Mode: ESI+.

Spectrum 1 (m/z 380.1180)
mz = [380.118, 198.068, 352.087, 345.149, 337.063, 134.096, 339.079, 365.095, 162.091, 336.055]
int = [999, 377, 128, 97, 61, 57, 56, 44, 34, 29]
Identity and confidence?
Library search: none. Formula candidates: C20H24Cl2NO2+ (100% of fragment height). Neutral losses: C2H4 to 352.087. Fragments with one fitting formula: 134.096 C9H12N+. Eluted at 6.5 min.

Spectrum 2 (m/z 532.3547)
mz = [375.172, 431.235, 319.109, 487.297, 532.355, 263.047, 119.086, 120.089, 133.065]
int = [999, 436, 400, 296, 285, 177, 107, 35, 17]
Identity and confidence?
Tentative composition C31H48NO6+. The selected precursor is its M+2 isotope peak. Eluted at 6.5 min.

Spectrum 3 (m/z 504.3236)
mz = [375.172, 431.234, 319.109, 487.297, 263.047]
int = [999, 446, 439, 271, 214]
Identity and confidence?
[M+NH4]+ of C29H43O4P; best candidate, uncertain: CC(C)(C)c1cc2c(c(C(C)(C)C)c1)OP(=O)(O)Oc1c(cc(C(C)(C)C)cc1C(C)(C)C)C2. Eluted at 6.5 min.
Assigned peaks: 263.047 = C13H12O4P+ | 319.109 = C17H20O4P+ | 375.172 = C21H28O4P+ | 431.234 = C25H36O4P+ (C4H11N lost) | 487.297 = C29H44O4P+ (NH3 lost)
Chance of each structure for C29H43O4P [M+NH4]+: 63% CC(C)(C)c1cc2c(c(C(C)(C)C)c1)OP(=O)(O)Oc1c(cc(C(C)(C)C)cc1C(C)(C)C)C2 | 37% something else

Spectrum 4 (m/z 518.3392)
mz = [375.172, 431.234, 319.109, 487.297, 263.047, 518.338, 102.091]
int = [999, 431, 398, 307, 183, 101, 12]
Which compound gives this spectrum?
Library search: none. Formula candidates: C30H49NO4P+ (100% of fragment height). Neutral losses: CH5N to 487.297. Eluted at 6.5 min.

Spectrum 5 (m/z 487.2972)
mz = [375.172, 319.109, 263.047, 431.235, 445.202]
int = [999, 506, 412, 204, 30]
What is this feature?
[M+H]+ of C29H43O4P; best candidate, uncertain: CC(C)(C)c1cc2c(c(C(C)(C)C)c1)OP(=O)(O)Oc1c(cc(C(C)(C)C)cc1C(C)(C)C)C2. Eluted at 6.6 min.
Assigned peaks: 263.047 = C13H12O4P+ | 319.109 = C17H20O4P+ | 375.172 = C21H28O4P+ | 431.235 = C25H36O4P+ (C4H8 lost)
Chance of each structure for C29H43O4P [M+H]+: 54% CC(C)(C)c1cc2c(c(C(C)(C)C)c1)OP(=O)(O)Oc1c(cc(C(C)(C)C)cc1C(C)(C)C)C2 | 4% CC(C)(C)c1ccc2c(C(C)(C)C)c1Cc1c(C(C)(C)C)ccc(c1C(C)(C)C)OP(=O)(O)O2 | 4% COP1(=O)Oc2c(cc(C(C)(C)C)cc2C(C)(C)C)-c2cc(C(C)(C)C)cc(C(C)(C)C)c2O1 | 4% CC(C)(C)c1cc2c(c(C(C)(C)C)c1)Cc1c(cc(C(C)(C)C)cc1C(C)(C)C)OP(=O)(O)O2 | 34% something else

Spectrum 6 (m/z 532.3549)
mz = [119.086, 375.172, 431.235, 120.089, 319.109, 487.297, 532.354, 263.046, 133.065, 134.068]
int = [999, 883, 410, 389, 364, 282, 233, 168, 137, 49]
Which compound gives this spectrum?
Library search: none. No formula scored well. Neutral losses: C2H7N to 487.297. Fragments with one fitting formula: 119.086 C9H11+. Eluted at 6.6 min.

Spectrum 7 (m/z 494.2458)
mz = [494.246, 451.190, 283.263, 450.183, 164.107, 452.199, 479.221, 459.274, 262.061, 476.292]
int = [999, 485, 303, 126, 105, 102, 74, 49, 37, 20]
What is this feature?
Tentative composition C36H32NO+. May be an in-source fragment. Eluted at 6.6 min.

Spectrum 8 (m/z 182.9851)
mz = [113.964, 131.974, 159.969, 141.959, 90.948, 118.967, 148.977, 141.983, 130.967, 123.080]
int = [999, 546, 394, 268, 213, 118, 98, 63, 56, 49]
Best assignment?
Reads as inorganic or metal-containing ion. Eluted at 6.6 min.

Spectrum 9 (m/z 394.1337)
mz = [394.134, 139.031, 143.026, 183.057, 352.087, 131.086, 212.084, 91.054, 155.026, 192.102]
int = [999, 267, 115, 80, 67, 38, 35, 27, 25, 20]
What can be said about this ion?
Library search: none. Formula candidates: C21H26Cl2NO2+ (100% of fragment height). Neutral losses: C3H6 to 352.087. Fragments with one fitting formula: 131.086 C10H11+, 91.054 C7H7+. Eluted at 6.7 min.

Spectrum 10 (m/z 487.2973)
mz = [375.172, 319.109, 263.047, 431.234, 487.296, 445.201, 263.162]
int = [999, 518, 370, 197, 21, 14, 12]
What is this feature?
[M+H]+ of C29H43O4P; best candidate, uncertain: CC(C)(C)c1cc2c(c(C(C)(C)C)c1)OP(=O)(O)Oc1c(cc(C(C)(C)C)cc1C(C)(C)C)C2. Likely class: Organic phosphoric acids and derivatives. Eluted at 6.7 min.
Assigned peaks: 263.047 = C13H12O4P+ | 319.109 = C17H20O4P+ | 375.172 = C21H28O4P+ | 431.234 = C25H36O4P+ (C4H8 lost) | 487.296 = C29H44O4P+ precursor
Chance of each structure for C29H43O4P [M+H]+: 54% CC(C)(C)c1cc2c(c(C(C)(C)C)c1)OP(=O)(O)Oc1c(cc(C(C)(C)C)cc1C(C)(C)C)C2 | 4% CC(C)(C)c1ccc2c(C(C)(C)C)c1Cc1c(C(C)(C)C)ccc(c1C(C)(C)C)OP(=O)(O)O2 | 4% COP1(=O)Oc2c(cc(C(C)(C)C)cc2C(C)(C)C)-c2cc(C(C)(C)C)cc(C(C)(C)C)c2O1 | 4% CC(C)(C)c1cc2c(c(C(C)(C)C)c1)Cc1c(cc(C(C)(C)C)cc1C(C)(C)C)OP(=O)(O)O2 | 34% something else

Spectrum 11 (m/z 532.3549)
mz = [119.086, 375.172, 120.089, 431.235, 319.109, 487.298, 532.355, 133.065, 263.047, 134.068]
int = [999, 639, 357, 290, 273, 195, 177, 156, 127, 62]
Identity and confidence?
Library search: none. No formula scored well. Neutral losses: C2H7N to 487.298. Fragments with one fitting formula: 119.086 C9H11+. Eluted at 6.7 min.

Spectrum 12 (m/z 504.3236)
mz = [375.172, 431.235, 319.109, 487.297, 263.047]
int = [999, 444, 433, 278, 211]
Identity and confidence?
[M+NH4]+ of C29H43O4P; best candidate, uncertain: CC(C)(C)c1cc2c(c(C(C)(C)C)c1)OP(=O)(O)Oc1c(cc(C(C)(C)C)cc1C(C)(C)C)C2. Eluted at 6.7 min.
Assigned peaks: 263.047 = C13H12O4P+ | 319.109 = C17H20O4P+ | 375.172 = C21H28O4P+ | 431.235 = C25H36O4P+ (C4H11N lost) | 487.297 = C29H44O4P+ (NH3 lost)
Chance of each structure for C29H43O4P [M+NH4]+: 63% CC(C)(C)c1cc2c(c(C(C)(C)C)c1)OP(=O)(O)Oc1c(cc(C(C)(C)C)cc1C(C)(C)C)C2 | 37% something else

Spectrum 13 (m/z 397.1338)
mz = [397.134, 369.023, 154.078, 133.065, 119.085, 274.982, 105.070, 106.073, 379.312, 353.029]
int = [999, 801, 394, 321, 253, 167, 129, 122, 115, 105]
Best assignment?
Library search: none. No formula scored well. Fragments with one fitting formula: 119.085 C9H11+, 105.070 C8H9+. Eluted at 6.8 min.

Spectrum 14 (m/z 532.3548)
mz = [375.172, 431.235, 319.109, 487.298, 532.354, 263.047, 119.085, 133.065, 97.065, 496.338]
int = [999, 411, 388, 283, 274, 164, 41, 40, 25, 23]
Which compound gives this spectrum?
Tentative composition C31H48NO6+. The selected precursor is its M+2 isotope peak. Eluted at 6.8 min.

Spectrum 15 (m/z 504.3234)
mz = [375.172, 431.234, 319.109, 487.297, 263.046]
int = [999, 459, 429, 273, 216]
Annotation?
[M+NH4]+ of C29H43O4P; best candidate, uncertain: CC(C)(C)c1cc2c(c(C(C)(C)C)c1)OP(=O)(O)Oc1c(cc(C(C)(C)C)cc1C(C)(C)C)C2. Eluted at 6.8 min.
Assigned peaks: 263.046 = C13H12O4P+ | 319.109 = C17H20O4P+ | 375.172 = C21H28O4P+ | 431.234 = C25H36O4P+ (C4H11N lost) | 487.297 = C29H44O4P+ (NH3 lost)
Chance of each structure for C29H43O4P [M+NH4]+: 63% CC(C)(C)c1cc2c(c(C(C)(C)C)c1)OP(=O)(O)Oc1c(cc(C(C)(C)C)cc1C(C)(C)C)C2 | 37% something else

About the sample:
Organism: Homo sapiens
Mass spectrometer: Q Exactive
This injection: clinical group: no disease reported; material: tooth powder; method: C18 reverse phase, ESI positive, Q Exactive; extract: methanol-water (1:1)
Title: phase2 1000 teeth
Accession: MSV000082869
